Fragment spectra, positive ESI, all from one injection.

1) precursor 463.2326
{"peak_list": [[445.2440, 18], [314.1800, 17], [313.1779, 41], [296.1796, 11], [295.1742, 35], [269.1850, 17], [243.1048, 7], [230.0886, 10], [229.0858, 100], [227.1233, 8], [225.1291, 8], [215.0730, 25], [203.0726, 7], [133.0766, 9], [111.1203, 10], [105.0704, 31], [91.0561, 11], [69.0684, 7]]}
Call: Ion formula probably C25H35O8+. RT = 16.2 min.
Annotated peaks: 313.1779 = C20H25O3+ (loss of C5H10O5); 295.1742 = C13H27O7+ (loss of C12H8O); 243.1048 = C8H19O8+; 229.0858 = C14H13O3+; 225.1291 = C16H17O+; 105.0704 = C8H9+; 69.0684 = C5H9+

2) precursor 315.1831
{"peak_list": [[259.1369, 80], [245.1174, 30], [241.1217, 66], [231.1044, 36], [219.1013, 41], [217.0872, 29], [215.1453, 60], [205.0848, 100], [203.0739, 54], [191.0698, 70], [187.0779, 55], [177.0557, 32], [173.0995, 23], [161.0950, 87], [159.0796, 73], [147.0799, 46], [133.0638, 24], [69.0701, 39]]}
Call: Likely calcium adduct ion: CaC13H32O4Na+. RT = 18.6 min

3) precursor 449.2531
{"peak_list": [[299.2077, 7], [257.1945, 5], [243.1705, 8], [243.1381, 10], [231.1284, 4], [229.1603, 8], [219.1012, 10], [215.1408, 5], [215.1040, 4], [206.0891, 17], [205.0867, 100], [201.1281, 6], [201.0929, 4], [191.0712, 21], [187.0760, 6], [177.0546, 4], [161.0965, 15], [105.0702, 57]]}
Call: Ion formula probably C25H37O7+. RT = 19.0 min.
Annotated peaks: 243.1381 = C16H19O2+; 229.1603 = C16H21O+; 219.1012 = C13H15O3+; 215.1408 = C15H19O+; 215.1040 = C14H15O2+; 205.0867 = C12H13O3+; 201.1281 = C14H17O+; 191.0712 = C11H11O3+; 187.0760 = C12H11O2+; 161.0965 = C11H13O+; 105.0702 = C8H9+

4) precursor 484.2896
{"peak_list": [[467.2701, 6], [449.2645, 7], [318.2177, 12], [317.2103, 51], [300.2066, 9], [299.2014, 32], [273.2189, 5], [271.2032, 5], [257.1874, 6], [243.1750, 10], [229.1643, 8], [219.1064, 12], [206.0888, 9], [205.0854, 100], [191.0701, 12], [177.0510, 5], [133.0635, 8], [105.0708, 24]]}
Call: Ion formula probably C25H42NO8+. RT = 19.1 min.
Annotated peaks: 317.2103 = C20H29O3+ (loss of C5H13NO5); 273.2189 = C19H29O+; 271.2032 = C19H27O+; 257.1874 = C18H25O+; 243.1750 = C17H23O+; 205.0854 = C12H13O3+; 191.0701 = C11H11O3+; 133.0635 = C9H9O+; 105.0708 = C8H9+

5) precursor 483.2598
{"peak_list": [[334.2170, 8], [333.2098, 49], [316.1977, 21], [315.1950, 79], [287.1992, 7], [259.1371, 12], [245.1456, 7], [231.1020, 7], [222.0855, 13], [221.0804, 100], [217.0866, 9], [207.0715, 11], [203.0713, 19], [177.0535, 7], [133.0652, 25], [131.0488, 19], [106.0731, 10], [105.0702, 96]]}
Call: Likely formula C25H38O9 ([M+H]+, ion C25H39O9+). Likely class: Prenol lipids. RT = 20.1 min.
Annotated peaks: 315.1950 = C20H27O3+ (loss of C5H12O6); 287.1992 = C19H27O2+ (loss of C6H12O7); 231.1020 = C14H15O3+; 221.0804 = C12H13O4+; 217.0866 = C13H13O3+; 203.0713 = C12H11O3+; 177.0535 = C10H9O3+; 133.0652 = C9H9O+; 131.0488 = C9H7O+; 105.0702 = C8H9+

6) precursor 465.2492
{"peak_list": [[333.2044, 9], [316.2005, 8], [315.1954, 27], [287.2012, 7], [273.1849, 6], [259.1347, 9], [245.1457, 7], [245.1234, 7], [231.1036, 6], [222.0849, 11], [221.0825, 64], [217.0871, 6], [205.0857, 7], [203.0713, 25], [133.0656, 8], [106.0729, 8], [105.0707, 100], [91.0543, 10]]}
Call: Ion formula probably C25H37O8+. Another ion of the same compound would help confirm this. RT = 20.1 min.
Annotated peaks: 333.2044 = C20H29O4+ (loss of C5H8O4); 315.1954 = C20H27O3+ (loss of C5H10O5); 287.2012 = C19H27O2+ (loss of C6H10O6); 273.1849 = C18H25O2+ (loss of C7H12O6); 259.1347 = C16H19O3+; 231.1036 = C14H15O3+; 221.0825 = C12H13O4+; 217.0871 = C13H13O3+; 205.0857 = C12H13O3+; 203.0713 = C12H11O3+; 133.0656 = C9H9O+; 105.0707 = C8H9+; 91.0543 = C7H7+

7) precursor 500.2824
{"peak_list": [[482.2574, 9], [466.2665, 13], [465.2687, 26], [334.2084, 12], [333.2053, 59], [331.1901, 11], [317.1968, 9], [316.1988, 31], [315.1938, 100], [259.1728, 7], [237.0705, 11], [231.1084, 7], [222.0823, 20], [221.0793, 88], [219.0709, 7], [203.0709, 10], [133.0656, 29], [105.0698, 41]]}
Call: Ion formula probably C25H42NO9+. Another ion of the same compound would help confirm this. RT = 20.2 min.
Annotated peaks: 333.2053 = C20H29O4+ (loss of C5H13NO5); 317.1968 = C16H29O6+ (loss of C9H13NO3); 221.0793 = C12H13O4+; 203.0709 = C12H11O3+; 133.0656 = C9H9O+; 105.0698 = C8H9+

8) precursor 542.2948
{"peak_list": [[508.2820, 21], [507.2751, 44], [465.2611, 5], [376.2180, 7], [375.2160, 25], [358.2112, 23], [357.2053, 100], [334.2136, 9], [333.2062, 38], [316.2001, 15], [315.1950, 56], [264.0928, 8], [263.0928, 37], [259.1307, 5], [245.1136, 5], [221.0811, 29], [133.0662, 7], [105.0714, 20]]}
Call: Ion formula probably C27H44NO10+. RT = 20.7 min.
Annotated peaks: 375.2160 = C22H31O5+ (loss of C5H13NO5); 333.2062 = C20H29O4+; 315.1950 = C20H27O3+; 263.0928 = C14H15O5+; 259.1307 = C16H19O3+; 221.0811 = C12H13O4+; 133.0662 = C9H9O+; 105.0714 = C8H9+

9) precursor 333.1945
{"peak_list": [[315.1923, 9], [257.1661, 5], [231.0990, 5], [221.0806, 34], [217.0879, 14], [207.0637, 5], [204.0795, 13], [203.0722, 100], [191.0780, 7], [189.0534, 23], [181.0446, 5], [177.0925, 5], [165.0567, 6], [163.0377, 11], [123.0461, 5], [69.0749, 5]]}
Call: Likely metal adduct ion. RT = 22.9 min

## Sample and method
Source: Eremophila decipiens
MS platform: micrOTOF-Q II
Study design: Leaf extracts of 291 species and subspecies of the plant tribe Myoporeae, mainly Eremophila, were profiled by untargeted LC-MS/MS to build a molecular network of chemical diversity. Samples are grouped by phylogenetic clade, leaf traits, pollination, distribution and traditional use. Pooled QC samples are included.
Phylogenetic clade: h14
Material: leaf extract
Setting: eremean
Project: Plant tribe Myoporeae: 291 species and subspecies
